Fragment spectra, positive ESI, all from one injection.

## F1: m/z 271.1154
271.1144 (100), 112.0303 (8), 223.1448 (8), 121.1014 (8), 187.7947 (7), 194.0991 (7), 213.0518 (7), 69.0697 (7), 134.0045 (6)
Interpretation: Reads as inorganic or metal-containing ion. This scan alone may not settle the call. tR 6.1 min.

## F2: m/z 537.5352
282.2785 (100, C18H36NO+), 281.2952 (28, C18H37N2+), 299.3052 (20, C18H39N2O+), 283.2827 (11)
Interpretation: [M+H]+ of C34H68N2O2; a weak lead is N-[2-(hexadecanoylamino)ethyl]hexadecanamide, CCCCCCCCCCCCCCCC(=O)NCCNC(=O)CCCCCCCCCCCCCCC or something close to it. Class: Fatty Acyls. tR 6.1 min.
Possible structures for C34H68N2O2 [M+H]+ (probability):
N-[2-(hexadecanoylamino)ethyl]hexadecanamide, CCCCCCCCCCCCCCCC(=O)NCCNC(=O)CCCCCCCCCCCCCCC: 0.68
not listed: 0.32

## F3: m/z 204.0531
162.0427 (100, C6H9KN3+ (loss of C2H2O)), 85.0285 (49), 139.0268 (21, C4H8KN2O+ (loss of C4H3N)), 121.0162 (12, C4H6KN2+ (loss of C4H5NO)), 145.0494 (9), 60.0812 (7)
Interpretation: Likely formula C8H11N3O ([M+K]+, ion C8H11KN3O+). Another ion of the same compound would help confirm this. tR 6.1 min.

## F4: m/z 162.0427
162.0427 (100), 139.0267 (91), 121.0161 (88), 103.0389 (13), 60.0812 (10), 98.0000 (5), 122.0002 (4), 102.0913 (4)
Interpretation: Ion formula C6H9KN3+; adduct and structure open. Another ion of the same compound would help confirm this. tR 6.2 min.

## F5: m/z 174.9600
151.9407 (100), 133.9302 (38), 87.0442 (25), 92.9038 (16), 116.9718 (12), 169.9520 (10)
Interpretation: Reads as inorganic or metal-containing ion. tR 6.2 min.

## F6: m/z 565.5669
282.2787 (100, C18H36NO+), 310.3095 (75, C20H40NO+), 281.2939 (32, C18H37N2+), 309.3242 (29), 327.3365 (27, C20H43N2O+), 299.3050 (21, C18H39N2O+), 565.5651 (8, precursor), 311.3128 (7), 283.2835 (5)
Interpretation: [M+H]+ of C36H72N2O2; probably N-[2-(hexadecanoylamino)ethyl]octadecanamide, CCCCCCCCCCCCCCCCCC(=O)NCCNC(=O)CCCCCCCCCCCCCCC or a near isomer. Class: Fatty Acyls. tR 6.2 min.
Possible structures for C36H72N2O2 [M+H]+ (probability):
N-[2-(hexadecanoylamino)ethyl]octadecanamide, CCCCCCCCCCCCCCCCCC(=O)NCCNC(=O)CCCCCCCCCCCCCCC: 0.73
not listed: 0.27

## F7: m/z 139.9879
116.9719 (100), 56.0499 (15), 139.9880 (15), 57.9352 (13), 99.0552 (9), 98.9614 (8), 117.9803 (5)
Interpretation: Not annotated. tR 6.2 min.

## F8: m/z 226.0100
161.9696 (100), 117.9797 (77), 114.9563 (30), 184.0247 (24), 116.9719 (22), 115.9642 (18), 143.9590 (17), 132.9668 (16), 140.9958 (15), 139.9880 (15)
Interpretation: Reads as inorganic or metal-containing ion. tR 6.2 min.

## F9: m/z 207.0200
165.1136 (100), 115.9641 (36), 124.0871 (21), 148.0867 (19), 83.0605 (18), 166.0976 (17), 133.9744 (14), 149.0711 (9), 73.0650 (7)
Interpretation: No annotation. tR 6.2 min.

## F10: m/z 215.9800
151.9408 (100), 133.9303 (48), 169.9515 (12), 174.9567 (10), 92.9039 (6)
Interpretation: Reads as inorganic or metal-containing ion. tR 6.2 min.

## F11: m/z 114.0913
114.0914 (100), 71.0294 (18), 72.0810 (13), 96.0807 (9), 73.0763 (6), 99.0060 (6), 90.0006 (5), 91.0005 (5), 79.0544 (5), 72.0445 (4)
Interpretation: Ion formula C6H12NO+; adduct and structure open. tR 6.2 min.

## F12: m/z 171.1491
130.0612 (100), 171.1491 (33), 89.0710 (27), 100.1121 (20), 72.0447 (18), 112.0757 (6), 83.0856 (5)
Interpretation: Likely formula C9H18N2O ([M+H]+, ion C9H19N2O+). Some main peaks are unassigned, so the spectrum may be mixed. tR 6.2 min.

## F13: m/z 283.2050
283.2046 (100, precursor), 89.0597 (62), 121.1012 (44, C9H13+ (loss of C11H14O)), 133.0860 (32), 73.0288 (28), 265.1955 (25, C20H25+ (loss of H2O)), 95.0856 (24, C7H11+ (loss of C13H16O)), 81.0701 (23, C6H9+), 161.1325 (23, C12H17+ (loss of C8H10O)), 69.0703 (21, C5H9+)
Interpretation: Ion formula C20H27O+; adduct and structure open. tR 6.2 min.

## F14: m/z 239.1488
89.0598 (100, C4H9O2+ (loss of C6H14O4)), 133.0858 (60, C6H13O3+ (loss of C4H10O3)), 73.0287 (35, C3H5O2+ (loss of C7H18O4)), 195.1225 (13, C8H19O5+ (loss of C2H4O)), 87.0443 (8, C4H7O2+ (loss of C6H16O4)), 101.0521 (7), 200.9830 (6), 60.0450 (6), 96.0405 (5), 72.8943 (5)
Interpretation: Likely pentaethylene glycol, OCCOCCOCCOCCOCCO (C10H22O6, [M+H]+). Class: Organooxygen compounds. tR 6.2 min.
Possible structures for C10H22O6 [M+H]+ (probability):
pentaethylene glycol, OCCOCCOCCOCCOCCO: 0.86
not listed: 0.14

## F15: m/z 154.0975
126.0662 (100, C5H8N3O+ (loss of C2H4)), 154.0974 (88, precursor), 89.0020 (20), 98.0073 (14), 90.0007 (13), 101.0111 (13), 99.0060 (12), 112.0503 (10, C4H6N3O+ (loss of C3H6)), 117.9595 (6), 70.0655 (6, C4H8N+ (loss of C3H4N2O))
Interpretation: Likely formula C7H11N3O ([M+H]+, ion C7H12N3O+). tR 6.3 min.

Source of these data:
Source given for the study: environmental samples
MS platform: Q Exactive
Preparation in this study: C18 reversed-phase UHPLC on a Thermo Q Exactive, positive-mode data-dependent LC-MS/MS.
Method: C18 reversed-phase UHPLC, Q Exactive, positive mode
Project: EMP 500 Metabolomics
